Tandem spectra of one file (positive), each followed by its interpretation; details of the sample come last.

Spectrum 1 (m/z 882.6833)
76.1011:5 85.1017:100[C6H13+] 99.1173:7[C7H15+] 127.1486:10[C9H19+] 141.1637:11[C10H21+] 149.0233:100[C8H5O3+] 167.0346:4[C8H7O4+] 275.1643:8[C17H23O3+] 289.1785:5[C18H25O3+] 293.1743:5[C17H25O4+] 304.3445:6 304.3741:6 405.3191:5[C22H45O6+] 433.3296:12[C27H45O4+]
-> Likely formula C27H44O4 ([2M+NH4]+, ion C54H92NO8+). Another ion of the same compound would help confirm this. Confidence 0.72. Elutes at 523 s.

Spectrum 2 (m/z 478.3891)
80.9484:20 85.1018:41[C6H13+] 90.9772:15 99.1171:3 149.0234:100[C8H5O3+] 158.9639:7 167.0338:9[C8H7O4+] 206.8937:4 216.9228:21 226.9515:7 433.3456:3
-> Likely formula C29H48O4 ([M+NH4]+, ion C29H52NO4+). Confidence 0.86. Elutes at 531 s.

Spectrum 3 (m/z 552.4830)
83.0861:4[C6H11+] 85.1017:16[C6H13+] 89.0602:100 97.1017:6[C7H13+] 111.1173:4[C8H15+] 133.0860:51 177.1121:18 283.1752:14[C12H27O7+] 341.3416:5 535.4567:18[C30H63O7+]
-> [M+NH4]+ of C30H62O7; probably CCCCCCCCCCCCCCCCCCOCCOCCOCCOCCOCCOCCO or a near isomer. Confidence 0.71. Elutes at 505 s.
Chance of each structure for C30H62O7 [M+NH4]+: 0.71 CCCCCCCCCCCCCCCCCCOCCOCCOCCOCCOCCOCCO; 0.29 other

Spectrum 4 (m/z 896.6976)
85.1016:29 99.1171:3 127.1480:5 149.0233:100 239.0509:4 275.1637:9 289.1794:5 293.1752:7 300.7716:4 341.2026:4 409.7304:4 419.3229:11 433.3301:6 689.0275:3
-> By mass alone: 127.1480 C9H19+, 85.1016 C6H13+. Elutes at 519 s.

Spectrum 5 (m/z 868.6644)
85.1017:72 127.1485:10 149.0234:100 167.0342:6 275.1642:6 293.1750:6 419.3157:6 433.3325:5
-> By mass alone: 127.1485 C9H19+, 85.1017 C6H13+. Elutes at 505 s.

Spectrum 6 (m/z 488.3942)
89.0238:13[C3H5O3+] 109.1016:10[C8H13+] 127.1119:40[C8H15O+] 135.0287:5[C4H7O5+] 327.2528:100[C19H35O4+]
-> Ion formula probably C27H54NO6+. Elutes at 506 s.

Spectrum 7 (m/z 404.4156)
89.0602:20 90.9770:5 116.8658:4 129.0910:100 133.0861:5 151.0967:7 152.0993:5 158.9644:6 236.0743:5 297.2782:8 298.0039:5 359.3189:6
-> By mass alone: 133.0861 C6H13O3+, 129.0910 C7H13O2+, 89.0602 C4H9O2+. Elutes at 508 s.

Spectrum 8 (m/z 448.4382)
83.0859:6[C6H11+] 85.1018:16[C6H13+] 89.0602:100 90.0640:5 97.1019:7[C7H13+] 101.0601:54[C5H9O2+] 131.1069:5[C7H15O2+] 133.0860:28 149.0236:7 151.0966:42[C6H15O4+] 403.3027:26 403.3786:23[C24H51O4+] 407.3361:9 448.4355:7[precursor]
-> [M+NH4]+ of C26H54O4; a weak lead is 2-[2-(2-icosoxyethoxy)ethoxy]ethanol, CCCCCCCCCCCCCCCCCCCCOCCOCCOCCO or something close to it. Confidence 0.52. Elutes at 506 s.
Chance of each structure for C26H54O4 [M+NH4]+: 0.52 2-[2-(2-icosoxyethoxy)ethoxy]ethanol, CCCCCCCCCCCCCCCCCCCCOCCOCCOCCO; 0.05 CC(C)CCCC(C)CCCC(C)CCCC(C)CCOCCOCCOCCO; 0.43 other

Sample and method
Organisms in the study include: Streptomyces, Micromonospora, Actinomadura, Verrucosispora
Instrument: Q Exactive
Study design: Marine actinomycete strains isolated from sediments were cultured under identical conditions and their ethyl acetate crude extracts profiled by untargeted LC-MS/MS. The study compares metabolite profiles across strains and genera to assess the influence of taxonomy.
Material: bacterial culture crude extract
Strain: PTE-030
Extract: ethyl acetate
Medium: medium A1
Method: Q Exactive, C18, positive mode
Time: 7 days
Project: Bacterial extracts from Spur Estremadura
